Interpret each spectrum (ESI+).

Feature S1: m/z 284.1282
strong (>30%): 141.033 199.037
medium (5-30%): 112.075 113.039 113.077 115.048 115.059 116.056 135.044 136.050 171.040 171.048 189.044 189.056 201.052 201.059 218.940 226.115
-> Tentative composition C17H18NO3+. RT = 5.5 min.
Peaks:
112.075 C6H10NO+
135.044 C8H7O2+
199.037 C12H7O3+ (loss of C5H11N)
Chance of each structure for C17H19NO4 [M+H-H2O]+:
30% O=C(C1OC1C=Cc1ccc2c(c1)OCO2)N1CCCCC1
70% other

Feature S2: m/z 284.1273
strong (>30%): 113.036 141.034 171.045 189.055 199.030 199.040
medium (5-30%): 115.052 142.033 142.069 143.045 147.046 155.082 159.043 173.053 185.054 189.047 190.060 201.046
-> Composition C17H18NO3+; not identified further. RT = 5.5 min

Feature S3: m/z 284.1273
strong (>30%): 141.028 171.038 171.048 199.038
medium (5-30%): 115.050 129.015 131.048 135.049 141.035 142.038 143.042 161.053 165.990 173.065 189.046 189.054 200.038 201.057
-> Ion C17H18NO3+, likely [M+H]+ of C17H17NO3; structure open. RT = 5.5 min

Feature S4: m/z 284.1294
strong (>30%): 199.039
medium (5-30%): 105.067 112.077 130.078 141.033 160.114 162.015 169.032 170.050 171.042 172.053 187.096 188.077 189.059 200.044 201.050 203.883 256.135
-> Composition C17H18NO3+; not identified further. A better scan would help confirm this. RT = 5.5 min.
Peaks:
171.042 C11H7O2+
199.039 C12H7O3+ (loss of C5H11N)

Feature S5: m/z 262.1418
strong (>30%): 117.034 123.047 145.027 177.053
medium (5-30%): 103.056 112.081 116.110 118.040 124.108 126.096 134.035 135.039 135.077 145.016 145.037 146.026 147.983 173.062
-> Tentative composition C15H20NO3+. RT = 5.7 min

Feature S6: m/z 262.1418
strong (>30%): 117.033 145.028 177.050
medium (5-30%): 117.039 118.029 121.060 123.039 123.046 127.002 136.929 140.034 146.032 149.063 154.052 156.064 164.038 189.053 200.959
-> Ion C15H20NO3+, likely [M+H]+ of C15H19NO3; structure open. RT = 5.7 min.
Peaks:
117.033 C8H5O+
118.029 C7H4NO+
140.034 C6H6NO3+
145.028 C9H5O2+
156.064 C7H10NO3+
189.053 C11H9O3+ (loss of C4H11N)
Chance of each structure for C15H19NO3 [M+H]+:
14% COc1cc(C=CC(=O)N2CCCCC2)ccc1O
86% other

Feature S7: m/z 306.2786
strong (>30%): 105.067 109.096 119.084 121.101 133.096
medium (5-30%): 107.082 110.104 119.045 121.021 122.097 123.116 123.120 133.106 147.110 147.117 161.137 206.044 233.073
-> Composition C20H36NO+; not identified further. Much of the strong signal is not assigned to this ion. RT = 5.7 min

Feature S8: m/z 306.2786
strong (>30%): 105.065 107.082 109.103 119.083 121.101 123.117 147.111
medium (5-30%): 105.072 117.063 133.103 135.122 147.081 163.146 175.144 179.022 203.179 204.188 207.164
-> Composition C20H36NO+; not identified further. Much of the strong signal is not assigned to this ion. RT = 5.7 min

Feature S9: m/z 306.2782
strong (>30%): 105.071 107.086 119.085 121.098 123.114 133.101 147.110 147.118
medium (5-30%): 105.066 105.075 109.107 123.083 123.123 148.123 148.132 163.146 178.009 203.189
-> Composition C20H36NO+; not identified further. RT = 5.7 min

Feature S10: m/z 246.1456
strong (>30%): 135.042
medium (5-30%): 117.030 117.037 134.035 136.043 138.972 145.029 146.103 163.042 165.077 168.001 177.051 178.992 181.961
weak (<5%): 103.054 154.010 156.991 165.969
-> Tentative composition C13H21NNaO2+. Another ion of the same compound would help confirm this. RT = 5.8 min.
Peaks:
103.054 C8H7+
117.030 C6H6NaO+
135.042 C6H8NaO2+

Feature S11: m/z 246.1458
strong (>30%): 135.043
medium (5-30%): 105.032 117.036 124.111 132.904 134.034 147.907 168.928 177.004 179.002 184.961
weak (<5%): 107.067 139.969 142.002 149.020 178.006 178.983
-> Tentative composition C13H21NNaO2+. Another ion of the same compound would help confirm this. RT = 5.8 min.
Peaks:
105.032 C7H5O+
124.111 C8H14N+
135.043 C8H7O2+

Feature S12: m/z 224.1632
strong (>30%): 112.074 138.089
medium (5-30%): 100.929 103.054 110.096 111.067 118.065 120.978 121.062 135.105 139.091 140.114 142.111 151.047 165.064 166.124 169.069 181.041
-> Tentative composition C13H22NO2+. Much of the strong signal is not assigned to this ion. RT = 5.9 min

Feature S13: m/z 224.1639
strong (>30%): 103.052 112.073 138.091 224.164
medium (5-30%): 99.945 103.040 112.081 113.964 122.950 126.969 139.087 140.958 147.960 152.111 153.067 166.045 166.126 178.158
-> Tentative composition C13H22NO2+. Much of the strong signal is not assigned to this ion. RT = 5.9 min

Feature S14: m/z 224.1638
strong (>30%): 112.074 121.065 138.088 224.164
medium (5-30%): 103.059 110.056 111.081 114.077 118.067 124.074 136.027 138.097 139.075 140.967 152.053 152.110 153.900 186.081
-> Ion C13H22NO2+, likely [M+H]+ of C13H21NO2; structure open. Much of the strong signal is not assigned to this ion. RT = 5.9 min

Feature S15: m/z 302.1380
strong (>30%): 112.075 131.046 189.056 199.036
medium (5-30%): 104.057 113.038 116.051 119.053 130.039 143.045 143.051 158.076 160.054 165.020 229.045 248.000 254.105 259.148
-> Likely O=C(C1OC1C=Cc1ccc2c(c1)OCO2)N1CCCCC1 (C17H19NO4, [M+H]+). Likely class: Benzodioxoles. RT = 6.0 min.
Peaks:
112.075 C6H10NO+ from *C(=O)N1CCCCC1
113.038 C9H5+
199.036 C12H7O3+
Chance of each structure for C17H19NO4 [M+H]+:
83% O=C(C1OC1C=Cc1ccc2c(c1)OCO2)N1CCCCC1
17% other

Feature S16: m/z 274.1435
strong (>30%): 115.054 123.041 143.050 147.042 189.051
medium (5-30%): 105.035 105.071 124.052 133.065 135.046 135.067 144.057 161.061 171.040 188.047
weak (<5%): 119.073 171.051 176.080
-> Composition C16H20NO3+; not identified further. A better scan would help confirm this. RT = 6.0 min.
Peaks:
115.054 C9H7+
133.065 C9H9O+
143.050 C10H7O+
147.042 C9H7O2+

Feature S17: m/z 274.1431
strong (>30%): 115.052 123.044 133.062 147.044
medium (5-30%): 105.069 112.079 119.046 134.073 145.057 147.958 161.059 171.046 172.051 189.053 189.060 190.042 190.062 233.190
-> Composition C16H20NO3+; not identified further. Much of the strong signal is not assigned to this ion. RT = 6.0 min

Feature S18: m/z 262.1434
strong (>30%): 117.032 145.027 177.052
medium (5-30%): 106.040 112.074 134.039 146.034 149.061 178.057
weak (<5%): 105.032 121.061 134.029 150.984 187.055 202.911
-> Tentative composition C15H20NO3+. A better scan would help confirm this. RT = 6.1 min.
Peaks:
117.032 C8H5O+
145.027 C9H5O2+

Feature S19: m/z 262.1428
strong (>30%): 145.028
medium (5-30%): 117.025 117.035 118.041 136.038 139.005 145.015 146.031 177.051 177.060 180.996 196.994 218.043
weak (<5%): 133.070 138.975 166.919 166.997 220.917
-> Ion C15H20NO3+, likely [M+H]+ of C15H19NO3; structure open. RT = 6.1 min.
Peaks:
136.038 C7H6NO2+
145.028 C9H5O2+
Chance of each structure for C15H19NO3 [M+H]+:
15% COc1cc(C=CC(=O)N2CCCCC2)ccc1O
85% other

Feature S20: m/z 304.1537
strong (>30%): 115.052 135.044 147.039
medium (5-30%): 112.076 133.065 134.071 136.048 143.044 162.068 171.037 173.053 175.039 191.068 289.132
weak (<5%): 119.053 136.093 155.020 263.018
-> Ion C17H22NO4+, likely [M+H]+ of C17H21NO4; structure open. RT = 6.2 min.
Peaks:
112.076 C6H10NO+
133.065 C9H9O+
135.044 C8H7O2+
175.039 C10H7O3+
191.068 C11H11O3+

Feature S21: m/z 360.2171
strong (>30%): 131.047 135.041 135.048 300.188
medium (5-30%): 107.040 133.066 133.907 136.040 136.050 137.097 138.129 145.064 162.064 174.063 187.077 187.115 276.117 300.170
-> Tentative composition C21H30NO4+. A better scan would help confirm this. Much of the strong signal is not assigned to this ion. RT = 6.3 min

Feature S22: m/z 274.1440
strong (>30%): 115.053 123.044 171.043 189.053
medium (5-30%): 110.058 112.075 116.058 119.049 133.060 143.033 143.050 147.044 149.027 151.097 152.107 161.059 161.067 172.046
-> Tentatively O=C(C=CC=Cc1ccc(O)c(O)c1)N1CCCCC1 (C16H19NO3, [M+H]+). RT = 6.3 min.
Peaks:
110.058 C6H8NO+
112.075 C6H10NO+
115.053 C9H7+
119.049 C8H7O+
123.044 C7H7O2+
147.044 C9H7O2+
152.107 C9H14NO+
161.059 C10H9O2+
171.043 C11H7O2+
189.053 C11H9O3+ (loss of C5H11N)
Chance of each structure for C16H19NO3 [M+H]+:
60% O=C(C=CC=Cc1ccc(O)c(O)c1)N1CCCCC1
3% O=C(C=CC=Cc1cccc(O)c1O)N1CCCCC1 (in silico)
37% other

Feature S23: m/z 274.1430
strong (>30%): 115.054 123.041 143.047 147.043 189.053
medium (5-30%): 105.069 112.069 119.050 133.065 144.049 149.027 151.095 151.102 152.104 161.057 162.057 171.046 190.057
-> Composition C16H20NO3+; not identified further. A better scan would help confirm this. RT = 6.3 min.
Peaks:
105.069 C8H9+
115.054 C9H7+
119.050 C8H7O+
133.065 C9H9O+
143.047 C10H7O+
147.043 C9H7O2+
189.053 C11H9O3+ (loss of C5H11N)

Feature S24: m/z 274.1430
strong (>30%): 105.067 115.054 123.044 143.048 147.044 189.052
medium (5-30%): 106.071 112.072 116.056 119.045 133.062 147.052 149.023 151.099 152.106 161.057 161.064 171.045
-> Composition C16H20NO3+; not identified further. A better scan would help confirm this. RT = 6.3 min.
Peaks:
115.054 C9H7+
123.044 C7H7O2+
143.048 C10H7O+
147.044 C9H7O2+
149.023 C8H5O3+
152.106 C9H14NO+

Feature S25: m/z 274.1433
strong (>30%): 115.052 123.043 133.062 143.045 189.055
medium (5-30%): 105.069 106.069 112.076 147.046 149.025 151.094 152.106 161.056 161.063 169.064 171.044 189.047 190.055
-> Tentatively O=C(C=CC=Cc1ccc(O)c(O)c1)N1CCCCC1 (C16H19NO3, [M+H]+). RT = 6.3 min.
Peaks:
105.069 C8H9+
112.076 C6H10NO+
115.052 C9H7+
123.043 C7H7O2+
152.106 C9H14NO+
169.064 C12H9O+
171.044 C11H7O2+
189.055 C11H9O3+ (loss of C5H11N)
Chance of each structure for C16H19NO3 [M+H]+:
61% O=C(C=CC=Cc1ccc(O)c(O)c1)N1CCCCC1
3% O=C(C=CC=Cc1cccc(O)c1O)N1CCCCC1 (in silico)
36% other

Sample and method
Mass spectrometer: Xevo G2 Q-Tof
Method: positive ion mode, Xevo G2 Q-TOF, C18 LC-MS/MS
Material: plant
Extract: methanol extract
Data set: LC-MS/MS data from 337 Medicinal Plants listed in Korean Pharmacopeia
Accession: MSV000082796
